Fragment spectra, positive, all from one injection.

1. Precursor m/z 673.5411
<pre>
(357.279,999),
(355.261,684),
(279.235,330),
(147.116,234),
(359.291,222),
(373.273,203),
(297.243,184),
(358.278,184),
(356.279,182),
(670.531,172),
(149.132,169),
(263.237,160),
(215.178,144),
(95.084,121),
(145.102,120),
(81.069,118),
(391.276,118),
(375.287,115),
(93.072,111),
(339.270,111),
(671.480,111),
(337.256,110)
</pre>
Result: Peaks explained: 373.273 C24H37O3+, 359.291 C24H39O2+, 355.261 C24H35O2+, 147.116 C11H15+. Ion formula C42H73O6+; adduct and structure open. RT = 492 s

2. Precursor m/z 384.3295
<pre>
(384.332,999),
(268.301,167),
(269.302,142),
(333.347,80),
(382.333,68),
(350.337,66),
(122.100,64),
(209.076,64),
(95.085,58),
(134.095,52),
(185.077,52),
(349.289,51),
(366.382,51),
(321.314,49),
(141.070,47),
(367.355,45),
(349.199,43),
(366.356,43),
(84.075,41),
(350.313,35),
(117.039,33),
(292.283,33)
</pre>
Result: By mass alone: 134.095 C9H12N+, 95.085 C7H11+. RT = 490 s

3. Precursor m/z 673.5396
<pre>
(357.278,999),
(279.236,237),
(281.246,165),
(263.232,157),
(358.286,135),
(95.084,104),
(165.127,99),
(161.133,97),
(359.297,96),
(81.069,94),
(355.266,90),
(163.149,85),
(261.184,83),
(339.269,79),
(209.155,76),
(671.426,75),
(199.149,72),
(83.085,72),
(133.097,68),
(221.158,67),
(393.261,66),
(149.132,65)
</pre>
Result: [M+H]+ of C42H72O6; a weak lead is CCCCCCCCC=CCCCCCCCC(=O)OC1CCC2(C)C(C1)CC(O)C1C2CC(O)C2(C)C(C(C)CCC(=O)O)CCC12 or something close to it. A better scan would help confirm this. RT = 492 s

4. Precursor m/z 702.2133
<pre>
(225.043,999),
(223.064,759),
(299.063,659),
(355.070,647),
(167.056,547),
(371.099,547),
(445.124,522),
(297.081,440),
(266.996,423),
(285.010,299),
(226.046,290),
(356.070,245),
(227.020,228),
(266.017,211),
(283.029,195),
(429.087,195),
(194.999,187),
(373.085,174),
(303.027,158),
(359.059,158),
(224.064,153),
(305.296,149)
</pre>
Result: Likely siloxane background ion. A better scan would help confirm this. RT = 491 s

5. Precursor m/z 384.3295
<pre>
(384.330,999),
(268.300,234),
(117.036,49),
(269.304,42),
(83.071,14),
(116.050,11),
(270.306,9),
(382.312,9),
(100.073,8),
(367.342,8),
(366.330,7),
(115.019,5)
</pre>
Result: Formula candidates: C23H46NOS+ 0.16. RT = 488 s

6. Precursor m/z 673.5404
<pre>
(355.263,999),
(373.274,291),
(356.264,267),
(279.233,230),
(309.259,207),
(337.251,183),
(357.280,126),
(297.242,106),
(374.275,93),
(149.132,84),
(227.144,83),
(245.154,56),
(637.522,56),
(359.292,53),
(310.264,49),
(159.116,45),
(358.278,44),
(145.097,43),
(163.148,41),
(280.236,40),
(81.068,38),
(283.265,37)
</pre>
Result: Tentative composition C42H73O6+. A better scan would help confirm this. RT = 493 s

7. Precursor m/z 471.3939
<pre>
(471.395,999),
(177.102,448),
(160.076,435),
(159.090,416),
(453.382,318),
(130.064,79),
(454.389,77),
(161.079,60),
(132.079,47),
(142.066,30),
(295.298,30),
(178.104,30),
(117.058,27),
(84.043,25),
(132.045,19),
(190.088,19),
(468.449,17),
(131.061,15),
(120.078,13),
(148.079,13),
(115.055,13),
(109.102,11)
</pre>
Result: Neutral losses: H2O to 453.382. By mass alone: 159.090 C10H11N2+, 130.064 C9H8N+, 84.043 C4H6NO+. RT = 495 s

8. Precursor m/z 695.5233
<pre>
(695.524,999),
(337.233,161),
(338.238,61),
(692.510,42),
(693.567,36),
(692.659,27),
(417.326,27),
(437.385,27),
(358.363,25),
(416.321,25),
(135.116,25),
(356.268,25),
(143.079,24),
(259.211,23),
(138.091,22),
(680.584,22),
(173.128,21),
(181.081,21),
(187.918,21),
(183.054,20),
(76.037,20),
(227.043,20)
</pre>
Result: By mass alone: 138.091 C8H12NO+, 135.116 C10H15+. RT = 493 s

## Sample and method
Sample origin: Homo sapiens
Acquired on: maXis
Clinical group: healthy
Extract: methanol-water (1:1)
Method: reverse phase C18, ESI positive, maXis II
Material: feces
Dataset: twin study
MassIVE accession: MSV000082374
